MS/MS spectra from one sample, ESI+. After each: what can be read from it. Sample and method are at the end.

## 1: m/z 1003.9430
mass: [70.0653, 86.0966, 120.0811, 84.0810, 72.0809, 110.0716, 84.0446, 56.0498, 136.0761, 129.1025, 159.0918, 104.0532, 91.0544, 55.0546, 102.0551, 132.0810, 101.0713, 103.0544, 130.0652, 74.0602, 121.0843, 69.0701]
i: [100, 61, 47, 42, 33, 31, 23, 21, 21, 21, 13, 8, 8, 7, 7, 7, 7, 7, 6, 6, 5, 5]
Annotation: Small ions: 159.0918 C10H11N2+, 136.0761 C8H10NO+, 132.0810 C9H10N+, 130.0652 C9H8N+, 129.1025 C6H13N2O+, 120.0811 C8H10N+, 103.0544 C8H7+, 102.0551 C4H8NO2+, 101.0713 C4H9N2O+, 91.0544 C7H7+, 86.0966 C5H12N+, 84.0810 C5H10N+, 84.0446 C4H6NO+, 74.0602 C3H8NO+, 72.0809 C4H10N+, 70.0653 C4H8N+, 56.0498 C3H6N+, 55.0546 C4H7+. Possible markers: 136.0761 (tyrosine immonium), 120.0811 (phenylalanine immonium), 86.0966 (leucine or isoleucine immonium). No confident formula. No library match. Observed at 302 s.

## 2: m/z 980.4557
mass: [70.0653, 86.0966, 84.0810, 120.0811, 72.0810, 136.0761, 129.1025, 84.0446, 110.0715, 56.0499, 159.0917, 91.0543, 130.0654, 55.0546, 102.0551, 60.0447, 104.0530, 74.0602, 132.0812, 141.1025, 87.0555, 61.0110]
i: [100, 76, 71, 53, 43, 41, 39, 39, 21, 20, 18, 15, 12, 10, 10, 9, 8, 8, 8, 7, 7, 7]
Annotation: Small ions: 159.0917 C10H11N2+, 136.0761 C8H10NO+, 132.0812 C9H10N+, 130.0654 C9H8N+, 120.0811 C8H10N+, 102.0551 C4H8NO2+, 91.0543 C7H7+, 87.0555 C3H7N2O+, 86.0966 C5H12N+, 84.0810 C5H10N+, 84.0446 C4H6NO+, 74.0602 C3H8NO+, 72.0810 C4H10N+, 70.0653 C4H8N+, 60.0447 C2H6NO+, 56.0499 C3H6N+, 55.0546 C4H7+. Possible markers: 159.0917 (tryptophan immonium), 136.0761 (tyrosine immonium), 120.0811 (phenylalanine immonium). No confident formula. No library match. Observed at 303 s.

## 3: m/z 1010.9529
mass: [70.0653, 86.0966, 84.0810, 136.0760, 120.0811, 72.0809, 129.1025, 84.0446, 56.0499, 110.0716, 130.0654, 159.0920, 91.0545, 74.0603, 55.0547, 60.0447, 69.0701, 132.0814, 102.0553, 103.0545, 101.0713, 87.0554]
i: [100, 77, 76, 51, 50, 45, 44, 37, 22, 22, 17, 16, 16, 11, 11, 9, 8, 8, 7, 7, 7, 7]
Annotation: Small ions: 159.0920 C10H11N2+, 136.0760 C8H10NO+, 132.0814 C9H10N+, 130.0654 C9H8N+, 129.1025 C6H13N2O+, 120.0811 C8H10N+, 103.0545 C8H7+, 102.0553 C4H8NO2+, 101.0713 C4H9N2O+, 91.0545 C7H7+, 87.0554 C3H7N2O+, 86.0966 C5H12N+, 84.0810 C5H10N+, 84.0446 C4H6NO+, 74.0603 C3H8NO+, 72.0809 C4H10N+, 70.0653 C4H8N+, 69.0701 C5H9+, 60.0447 C2H6NO+, 56.0499 C3H6N+, 55.0547 C4H7+. Possible markers: 159.0920 (tryptophan immonium), 136.0760 (tyrosine immonium), 130.0654 (indole methylene). No confident formula. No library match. Observed at 303 s.

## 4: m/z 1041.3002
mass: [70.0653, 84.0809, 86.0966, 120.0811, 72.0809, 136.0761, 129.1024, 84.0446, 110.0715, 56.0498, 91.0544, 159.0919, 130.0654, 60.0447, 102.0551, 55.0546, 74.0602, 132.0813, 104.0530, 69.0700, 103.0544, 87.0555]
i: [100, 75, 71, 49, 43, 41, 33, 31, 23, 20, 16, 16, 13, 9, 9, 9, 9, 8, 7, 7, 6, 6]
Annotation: Small ions: 159.0919 C10H11N2+, 136.0761 C8H10NO+, 132.0813 C9H10N+, 130.0654 C9H8N+, 120.0811 C8H10N+, 103.0544 C8H7+, 102.0551 C4H8NO2+, 91.0544 C7H7+, 87.0555 C3H7N2O+, 86.0966 C5H12N+, 84.0809 C5H10N+, 84.0446 C4H6NO+, 74.0602 C3H8NO+, 72.0809 C4H10N+, 70.0653 C4H8N+, 69.0700 C5H9+, 60.0447 C2H6NO+, 56.0498 C3H6N+, 55.0546 C4H7+. Possible markers: 159.0919 (tryptophan immonium), 136.0761 (tyrosine immonium), 120.0811 (phenylalanine immonium). No confident formula. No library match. Observed at 303 s.

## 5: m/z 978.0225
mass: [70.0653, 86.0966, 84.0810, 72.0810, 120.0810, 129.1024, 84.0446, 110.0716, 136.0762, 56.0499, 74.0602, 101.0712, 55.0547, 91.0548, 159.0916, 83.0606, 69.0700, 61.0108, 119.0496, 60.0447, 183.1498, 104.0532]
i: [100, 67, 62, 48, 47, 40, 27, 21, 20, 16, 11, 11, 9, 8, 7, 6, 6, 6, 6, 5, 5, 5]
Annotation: Small ions: 159.0916 C10H11N2+, 136.0762 C8H10NO+, 120.0810 C8H10N+, 101.0712 C4H9N2O+, 91.0548 C7H7+, 86.0966 C5H12N+, 84.0810 C5H10N+, 84.0446 C4H6NO+, 83.0606 C4H7N2+, 74.0602 C3H8NO+, 72.0810 C4H10N+, 70.0653 C4H8N+, 69.0700 C5H9+, 60.0447 C2H6NO+, 56.0499 C3H6N+, 55.0547 C4H7+. Possible markers: 136.0762 (tyrosine immonium), 120.0810 (phenylalanine immonium), 86.0966 (leucine or isoleucine immonium). No confident formula. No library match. Observed at 303 s.

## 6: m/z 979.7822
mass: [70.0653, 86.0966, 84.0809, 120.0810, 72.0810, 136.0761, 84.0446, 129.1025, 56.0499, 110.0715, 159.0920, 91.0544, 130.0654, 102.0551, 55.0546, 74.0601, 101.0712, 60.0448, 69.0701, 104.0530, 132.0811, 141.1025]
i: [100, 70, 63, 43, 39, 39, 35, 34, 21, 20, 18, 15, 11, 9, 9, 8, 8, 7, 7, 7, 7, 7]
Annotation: Small ions: 159.0920 C10H11N2+, 136.0761 C8H10NO+, 132.0811 C9H10N+, 130.0654 C9H8N+, 120.0810 C8H10N+, 102.0551 C4H8NO2+, 101.0712 C4H9N2O+, 91.0544 C7H7+, 86.0966 C5H12N+, 84.0809 C5H10N+, 84.0446 C4H6NO+, 74.0601 C3H8NO+, 72.0810 C4H10N+, 70.0653 C4H8N+, 69.0701 C5H9+, 60.0448 C2H6NO+, 56.0499 C3H6N+, 55.0546 C4H7+. Possible markers: 159.0920 (tryptophan immonium), 136.0761 (tyrosine immonium), 120.0810 (phenylalanine immonium). No confident formula. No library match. Observed at 304 s.

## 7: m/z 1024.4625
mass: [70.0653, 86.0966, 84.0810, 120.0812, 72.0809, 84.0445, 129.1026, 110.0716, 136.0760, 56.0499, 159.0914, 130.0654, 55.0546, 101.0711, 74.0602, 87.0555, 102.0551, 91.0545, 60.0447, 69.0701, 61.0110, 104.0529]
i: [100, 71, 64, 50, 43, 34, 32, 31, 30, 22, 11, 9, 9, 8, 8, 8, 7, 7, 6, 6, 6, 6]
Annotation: Small ions: 159.0914 C10H11N2+, 136.0760 C8H10NO+, 130.0654 C9H8N+, 129.1026 C6H13N2O+, 120.0812 C8H10N+, 102.0551 C4H8NO2+, 101.0711 C4H9N2O+, 91.0545 C7H7+, 87.0555 C3H7N2O+, 86.0966 C5H12N+, 84.0810 C5H10N+, 84.0445 C4H6NO+, 74.0602 C3H8NO+, 72.0809 C4H10N+, 70.0653 C4H8N+, 69.0701 C5H9+, 60.0447 C2H6NO+, 56.0499 C3H6N+, 55.0546 C4H7+. Possible markers: 136.0760 (tyrosine immonium), 120.0812 (phenylalanine immonium), 86.0966 (leucine or isoleucine immonium). No confident formula. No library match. Observed at 304 s.

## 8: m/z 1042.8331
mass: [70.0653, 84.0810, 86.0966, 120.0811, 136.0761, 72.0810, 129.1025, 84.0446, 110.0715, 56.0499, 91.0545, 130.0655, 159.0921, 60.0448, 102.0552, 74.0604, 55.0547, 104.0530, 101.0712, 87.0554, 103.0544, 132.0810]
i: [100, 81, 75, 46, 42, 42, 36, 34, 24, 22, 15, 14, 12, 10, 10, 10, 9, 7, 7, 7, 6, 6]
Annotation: Small ions: 159.0921 C10H11N2+, 136.0761 C8H10NO+, 132.0810 C9H10N+, 130.0655 C9H8N+, 129.1025 C6H13N2O+, 120.0811 C8H10N+, 103.0544 C8H7+, 102.0552 C4H8NO2+, 101.0712 C4H9N2O+, 91.0545 C7H7+, 87.0554 C3H7N2O+, 86.0966 C5H12N+, 84.0810 C5H10N+, 84.0446 C4H6NO+, 74.0604 C3H8NO+, 72.0810 C4H10N+, 70.0653 C4H8N+, 60.0448 C2H6NO+, 56.0499 C3H6N+, 55.0547 C4H7+. Possible markers: 136.0761 (tyrosine immonium), 120.0811 (phenylalanine immonium), 86.0966 (leucine or isoleucine immonium). No confident formula. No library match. Observed at 305 s.

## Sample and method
Species: Mus musculus
Acquired on: Q Exactive
Study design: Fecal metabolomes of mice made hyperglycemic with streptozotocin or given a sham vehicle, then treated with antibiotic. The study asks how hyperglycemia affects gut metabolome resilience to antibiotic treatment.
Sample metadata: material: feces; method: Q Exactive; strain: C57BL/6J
Project: Hyperglycemic Gut Antibiotic Resilience
Tags: amoxicillin, streptozotocin, mice, hyperglycemia
